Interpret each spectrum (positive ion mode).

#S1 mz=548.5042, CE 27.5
419.352; 3 / 227.128; 11 / 226.952; 2 / 219.175; 3 / 218.920; 4 / 216.923; 3 / 205.123; 4 (C13H17O2+) / 167.071; 27 (C9H11O3+) / 163.112; 11 (C11H15O+) / 158.964; 2 / 149.060; 100 (C9H9O2+) / 121.065; 3 / 107.050; 84 (C7H7O+) / 97.006; 2 / 90.977; 2 / 85.102; 4 (C6H13+) / 71.086; 5 (C5H11+) / 57.071; 6 (C4H9+).
Annotation: [M+NH4]+ of C35H62O3; probably Irganox 1076, CCCCCCCCCCCCCCCCCCOC(=O)CCc1cc(C(C)(C)C)c(O)c(C(C)(C)C)c1 or a near isomer. Likely class: Fatty Acyls. RT = 17.4 min.
Ranked candidates for C35H62O3 [M+NH4]+: Irganox 1076, CCCCCCCCCCCCCCCCCCOC(=O)CCc1cc(C(C)(C)C)c(O)c(C(C)(C)C)c1, p=83% | other, p=17%

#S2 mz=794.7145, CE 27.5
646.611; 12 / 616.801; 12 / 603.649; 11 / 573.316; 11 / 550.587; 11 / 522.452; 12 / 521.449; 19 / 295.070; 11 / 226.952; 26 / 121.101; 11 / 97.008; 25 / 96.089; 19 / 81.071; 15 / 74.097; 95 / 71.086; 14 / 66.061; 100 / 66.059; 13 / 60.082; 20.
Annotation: Small ions: 121.101 C9H13+, 81.071 C6H9+, 74.097 C4H12N+, 71.086 C5H11+, 60.082 C3H10N+. RT = 17.4 min

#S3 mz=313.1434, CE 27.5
275.141; 6 / 219.079; 3 / 215.084; 12 / 209.081; 8 (C11H13O4+ (C8H8 lost)) / 191.071; 5 (C11H11O3+ (C8H10O lost)) / 167.034; 1 / 159.021; 14 / 149.024; 30 (C8H5O3+ (C11H16O lost)) / 97.006; 2 / 91.055; 100 (C7H7+) / 59.050; 5 (C3H7O+) / 57.071; 4 (C4H9+).
Annotation: [M+H]+ of C19H20O4; probably Benzyl butyl phthalate, CCCCOC(=O)c1ccccc1C(=O)OCc1ccccc1 or a near isomer. Likely class: Benzene and substituted derivatives. RT = 17.4 min.
Ranked candidates for C19H20O4 [M+H]+: Benzyl butyl phthalate, CCCCOC(=O)c1ccccc1C(=O)OCc1ccccc1, p=83% | other, p=17%

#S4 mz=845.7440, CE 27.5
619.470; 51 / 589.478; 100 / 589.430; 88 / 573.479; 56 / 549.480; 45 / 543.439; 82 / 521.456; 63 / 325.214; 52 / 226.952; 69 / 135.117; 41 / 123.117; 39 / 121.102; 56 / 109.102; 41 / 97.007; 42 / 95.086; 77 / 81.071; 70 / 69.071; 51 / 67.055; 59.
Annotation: Tentative composition C53H98NO6+. What was isolated is the M+1 isotope of that ion. RT = 17.5 min

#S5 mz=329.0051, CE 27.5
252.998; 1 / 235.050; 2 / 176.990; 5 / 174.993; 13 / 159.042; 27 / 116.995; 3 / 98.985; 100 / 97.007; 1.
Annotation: Tentative composition C9H19Cl3O4P+. What was isolated is the M+2 isotope of that ion. RT = 17.4 min

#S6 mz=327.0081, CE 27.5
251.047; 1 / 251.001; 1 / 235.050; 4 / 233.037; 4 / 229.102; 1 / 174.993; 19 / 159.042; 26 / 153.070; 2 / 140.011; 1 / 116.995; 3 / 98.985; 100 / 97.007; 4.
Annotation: Tentative composition C9H19Cl3O4P+. RT = 17.4 min

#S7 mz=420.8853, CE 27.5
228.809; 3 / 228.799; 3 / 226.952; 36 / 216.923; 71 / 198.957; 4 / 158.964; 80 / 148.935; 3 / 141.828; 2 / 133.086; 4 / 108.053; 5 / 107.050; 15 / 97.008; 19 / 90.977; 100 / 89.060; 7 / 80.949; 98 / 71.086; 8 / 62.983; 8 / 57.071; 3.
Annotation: Reads as inorganic or metal-containing ion. RT = 17.5 min

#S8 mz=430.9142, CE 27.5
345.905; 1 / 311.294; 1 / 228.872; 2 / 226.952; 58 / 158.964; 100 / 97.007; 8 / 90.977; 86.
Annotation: Likely salt cluster ion: C6H6O12Na7+. RT = 17.4 min

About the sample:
Source: Homo sapiens
Instrument: Thermo Q Exactive Orbitrap
Preparation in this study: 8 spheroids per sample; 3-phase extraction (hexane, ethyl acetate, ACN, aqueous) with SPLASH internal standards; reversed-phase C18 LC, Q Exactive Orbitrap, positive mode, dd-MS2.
Strain: TERT-hWA
Extract: hexane phase
Time: day 12
Treatment: adipogenic differentiation cocktail
Method: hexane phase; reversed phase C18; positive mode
Material: Adipocyte spheroids
Title: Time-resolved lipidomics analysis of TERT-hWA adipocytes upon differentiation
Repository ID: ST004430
